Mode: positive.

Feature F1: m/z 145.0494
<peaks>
122.020; 100
145.050; 56 [C6H9O4+ precursor]
99.045; 33 [C5H7O2+ (loss of CH2O2)]
127.039; 29 [C6H7O3+ (loss of H2O)]
87.008; 22 [C3H3O3+ (loss of C3H6O)]
85.029; 13 [C4H5O2+ (loss of C2H4O2)]
97.008; 13
81.034; 12 [C5H5O+ (loss of CH2O2 + H2O)]
71.050; 12 [C4H7O+ (loss of C2H2O3)]
100.076; 8
</peaks>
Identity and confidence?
The ion is C6H9O4+. RT 33 s.

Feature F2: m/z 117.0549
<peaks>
71.050; 100 [C4H7O+ (loss of CH2O2)]
99.045; 94 [C5H7O2+ (loss of H2O)]
117.055; 50 [C5H9O3+ precursor]
94.036; 36
93.037; 22
81.034; 12 [C5H5O+ (loss of 2 H2O)]
94.041; 8
76.026; 8
75.027; 5
100.076; 5
</peaks>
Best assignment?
C5H9O3+; most likely C5H8O3 as [M+H]+. No structure assigned. RT 35 s.

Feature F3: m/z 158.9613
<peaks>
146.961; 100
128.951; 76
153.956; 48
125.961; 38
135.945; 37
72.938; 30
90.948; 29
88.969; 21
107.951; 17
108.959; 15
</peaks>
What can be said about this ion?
Likely inorganic or metal-containing ion. RT 35 s.

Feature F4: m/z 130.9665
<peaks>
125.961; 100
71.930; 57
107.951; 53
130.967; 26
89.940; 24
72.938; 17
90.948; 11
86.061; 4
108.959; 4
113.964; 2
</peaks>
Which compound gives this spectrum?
Likely inorganic or metal-containing ion. RT 35 s.

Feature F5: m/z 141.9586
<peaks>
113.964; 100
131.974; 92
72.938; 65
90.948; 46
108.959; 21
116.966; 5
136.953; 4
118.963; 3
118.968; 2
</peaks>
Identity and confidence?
Likely inorganic or metal-containing ion. RT 36 s.

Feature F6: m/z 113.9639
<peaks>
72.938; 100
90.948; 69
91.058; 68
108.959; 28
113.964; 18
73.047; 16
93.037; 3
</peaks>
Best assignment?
Likely iron adduct ion: FeC2H4NO+. RT 37 s.

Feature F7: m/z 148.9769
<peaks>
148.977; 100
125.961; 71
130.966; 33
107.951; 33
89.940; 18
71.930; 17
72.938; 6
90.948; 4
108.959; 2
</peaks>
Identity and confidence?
Likely inorganic or metal-containing ion. RT 37 s.

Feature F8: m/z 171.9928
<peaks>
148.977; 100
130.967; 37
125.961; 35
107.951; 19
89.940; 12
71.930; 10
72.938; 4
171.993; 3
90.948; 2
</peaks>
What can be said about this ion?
Likely inorganic or metal-containing ion. RT 38 s.

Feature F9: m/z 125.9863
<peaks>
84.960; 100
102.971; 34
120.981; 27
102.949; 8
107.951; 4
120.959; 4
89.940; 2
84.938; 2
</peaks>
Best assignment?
Likely calcium adduct ion: CaC3H4NO2+. RT 38 s.

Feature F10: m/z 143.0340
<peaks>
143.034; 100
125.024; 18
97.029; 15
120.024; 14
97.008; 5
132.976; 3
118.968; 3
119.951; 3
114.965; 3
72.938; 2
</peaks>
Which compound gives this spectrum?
The ion is C6H7O4+. RT 39 s.

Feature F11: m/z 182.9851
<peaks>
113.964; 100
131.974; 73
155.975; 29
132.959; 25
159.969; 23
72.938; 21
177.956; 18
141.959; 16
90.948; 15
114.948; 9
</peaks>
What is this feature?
Likely inorganic or metal-containing ion. RT 39 s.

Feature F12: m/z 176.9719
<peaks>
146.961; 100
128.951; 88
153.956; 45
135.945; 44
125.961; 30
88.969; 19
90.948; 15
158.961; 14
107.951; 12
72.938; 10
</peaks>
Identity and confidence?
Likely inorganic or metal-containing ion. RT 40 s.

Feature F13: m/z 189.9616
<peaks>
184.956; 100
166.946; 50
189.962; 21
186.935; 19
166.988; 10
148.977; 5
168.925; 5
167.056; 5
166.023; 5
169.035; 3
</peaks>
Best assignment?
Likely inorganic or metal-containing ion. RT 40 s.

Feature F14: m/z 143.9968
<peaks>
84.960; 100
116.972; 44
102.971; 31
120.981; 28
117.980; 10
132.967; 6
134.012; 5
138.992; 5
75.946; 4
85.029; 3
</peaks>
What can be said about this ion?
Likely inorganic or metal-containing ion. RT 41 s.

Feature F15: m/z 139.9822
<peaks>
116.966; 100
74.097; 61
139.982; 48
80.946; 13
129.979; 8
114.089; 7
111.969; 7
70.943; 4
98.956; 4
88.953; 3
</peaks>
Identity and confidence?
Likely inorganic or metal-containing ion. RT 41 s.

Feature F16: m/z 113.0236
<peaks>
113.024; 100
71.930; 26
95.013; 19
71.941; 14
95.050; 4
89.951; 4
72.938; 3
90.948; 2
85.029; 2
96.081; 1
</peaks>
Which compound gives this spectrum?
C5H5O3+; most likely C5H4O3 as [M+H]+. No structure assigned. RT 41 s.

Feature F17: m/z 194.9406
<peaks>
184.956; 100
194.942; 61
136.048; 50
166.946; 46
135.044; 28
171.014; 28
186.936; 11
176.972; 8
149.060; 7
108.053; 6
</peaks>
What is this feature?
Likely inorganic or metal-containing ion. A better scan would help confirm this. RT 42 s.

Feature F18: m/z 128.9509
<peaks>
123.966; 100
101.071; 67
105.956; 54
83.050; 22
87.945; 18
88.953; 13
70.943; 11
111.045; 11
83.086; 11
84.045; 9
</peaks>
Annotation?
Formula: undetermined. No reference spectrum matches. RT 43 s.

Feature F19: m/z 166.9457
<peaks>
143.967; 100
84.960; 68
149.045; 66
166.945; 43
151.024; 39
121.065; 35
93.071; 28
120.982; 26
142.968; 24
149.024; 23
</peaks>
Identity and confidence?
Formula: undetermined. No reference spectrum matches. RT 44 s.

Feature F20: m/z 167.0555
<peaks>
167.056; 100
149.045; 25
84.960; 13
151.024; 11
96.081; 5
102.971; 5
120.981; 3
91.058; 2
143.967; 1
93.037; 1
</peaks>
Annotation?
Losses from the precursor: H2O to 149.045. Formula: undetermined. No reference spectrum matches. RT 49 s.

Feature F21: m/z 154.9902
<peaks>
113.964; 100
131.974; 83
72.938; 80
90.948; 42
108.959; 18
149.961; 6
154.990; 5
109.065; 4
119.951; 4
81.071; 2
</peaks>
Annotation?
Likely inorganic or metal-containing ion. RT 52 s.

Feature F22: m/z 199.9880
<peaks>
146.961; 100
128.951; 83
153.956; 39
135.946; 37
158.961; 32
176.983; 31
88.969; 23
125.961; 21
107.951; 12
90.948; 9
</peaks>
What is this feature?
Likely inorganic or metal-containing ion. RT 53 s.

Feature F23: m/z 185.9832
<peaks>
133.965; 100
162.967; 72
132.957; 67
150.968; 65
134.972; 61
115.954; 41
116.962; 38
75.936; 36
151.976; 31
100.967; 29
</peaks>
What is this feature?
Likely inorganic or metal-containing ion. RT 53 s.

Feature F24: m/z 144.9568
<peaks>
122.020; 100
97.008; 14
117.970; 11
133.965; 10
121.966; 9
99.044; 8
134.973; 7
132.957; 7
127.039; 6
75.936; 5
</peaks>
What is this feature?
Formula: undetermined. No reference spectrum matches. RT 53 s.

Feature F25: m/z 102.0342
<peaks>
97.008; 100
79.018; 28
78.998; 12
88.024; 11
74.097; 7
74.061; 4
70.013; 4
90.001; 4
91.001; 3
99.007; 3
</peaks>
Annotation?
Formula: undetermined. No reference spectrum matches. RT 55 s.

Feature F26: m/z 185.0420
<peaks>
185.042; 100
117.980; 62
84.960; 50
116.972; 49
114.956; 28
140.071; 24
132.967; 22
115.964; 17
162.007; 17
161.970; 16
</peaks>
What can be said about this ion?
Likely inorganic or metal-containing ion. RT 58 s.

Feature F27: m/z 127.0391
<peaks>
127.039; 100 [C6H7O3+ precursor]
81.034; 37 [C5H5O+ (loss of CH2O2)]
109.029; 34 [C6H5O2+ (loss of H2O)]
84.960; 7
121.967; 4
103.956; 4
81.070; 4
99.045; 4 [C5H7O2+ (loss of CO)]
118.943; 3
85.964; 2
</peaks>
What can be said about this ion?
The ion is C6H7O3+. A better scan would help confirm this. RT 58 s.

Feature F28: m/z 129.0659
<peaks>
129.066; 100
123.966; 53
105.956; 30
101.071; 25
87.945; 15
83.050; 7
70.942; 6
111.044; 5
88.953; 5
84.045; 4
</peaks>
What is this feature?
The ion is C5H9N2O2+. RT 58 s.

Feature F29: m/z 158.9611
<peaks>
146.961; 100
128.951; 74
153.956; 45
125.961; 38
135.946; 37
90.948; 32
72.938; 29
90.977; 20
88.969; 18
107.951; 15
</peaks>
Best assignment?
Likely inorganic or metal-containing ion. RT 59 s.

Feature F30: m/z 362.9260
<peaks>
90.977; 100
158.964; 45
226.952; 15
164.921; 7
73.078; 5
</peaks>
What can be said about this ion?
Likely salt cluster ion: C5H5O10Na6+. RT 59 s.

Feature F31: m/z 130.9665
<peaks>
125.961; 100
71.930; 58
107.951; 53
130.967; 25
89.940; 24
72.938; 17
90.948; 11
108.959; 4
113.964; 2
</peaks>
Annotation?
Likely inorganic or metal-containing ion. RT 59 s.

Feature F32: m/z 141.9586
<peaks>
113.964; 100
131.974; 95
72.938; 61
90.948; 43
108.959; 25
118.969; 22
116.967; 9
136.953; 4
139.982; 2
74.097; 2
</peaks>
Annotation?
Likely inorganic or metal-containing ion. RT 60 s.

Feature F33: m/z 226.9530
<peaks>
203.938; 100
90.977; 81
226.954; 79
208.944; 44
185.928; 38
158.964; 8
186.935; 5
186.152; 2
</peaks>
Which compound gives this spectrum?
Likely inorganic or metal-containing ion. RT 61 s.

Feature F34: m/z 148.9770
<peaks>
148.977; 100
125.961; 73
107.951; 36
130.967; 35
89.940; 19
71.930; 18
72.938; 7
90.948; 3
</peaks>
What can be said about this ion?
Likely inorganic or metal-containing ion. RT 61 s.

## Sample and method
Acquired on: Q Exactive
This injection: run type: blank
Project: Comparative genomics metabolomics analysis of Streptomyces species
